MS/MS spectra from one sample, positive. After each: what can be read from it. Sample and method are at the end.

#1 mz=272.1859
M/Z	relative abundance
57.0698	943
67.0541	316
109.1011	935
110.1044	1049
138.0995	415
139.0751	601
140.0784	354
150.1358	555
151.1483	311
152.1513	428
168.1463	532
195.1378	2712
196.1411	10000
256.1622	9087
Composition C14H26NO4+; not identified further. This scan alone may not settle the call. Some main peaks are unassigned, so the spectrum may be mixed. tR 12.9 min.

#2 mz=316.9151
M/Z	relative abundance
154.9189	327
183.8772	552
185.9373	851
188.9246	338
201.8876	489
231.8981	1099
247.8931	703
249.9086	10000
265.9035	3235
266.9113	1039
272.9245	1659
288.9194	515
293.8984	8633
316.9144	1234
Likely inorganic or metal-containing ion. Confidence 0.80. tR 12.9 min.

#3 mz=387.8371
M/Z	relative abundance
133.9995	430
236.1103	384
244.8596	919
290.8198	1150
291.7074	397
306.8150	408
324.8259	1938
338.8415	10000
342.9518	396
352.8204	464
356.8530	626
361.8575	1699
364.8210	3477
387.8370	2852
Likely inorganic or metal-containing ion. Confidence 0.80. tR 12.9 min.

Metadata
Species: Escherichia coli
Instrument: Orbitrap Fusion Lumos
Preparation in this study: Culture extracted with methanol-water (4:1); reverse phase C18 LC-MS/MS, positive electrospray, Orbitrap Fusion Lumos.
Treatment: untreated
Bile acid set: unconjugated (CD)
Genotype: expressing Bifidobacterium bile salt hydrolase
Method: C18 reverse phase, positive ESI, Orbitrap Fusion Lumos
Extract: methanol-water (4:1)
Strain: BL21(DE3)
Material: bacterial culture
Data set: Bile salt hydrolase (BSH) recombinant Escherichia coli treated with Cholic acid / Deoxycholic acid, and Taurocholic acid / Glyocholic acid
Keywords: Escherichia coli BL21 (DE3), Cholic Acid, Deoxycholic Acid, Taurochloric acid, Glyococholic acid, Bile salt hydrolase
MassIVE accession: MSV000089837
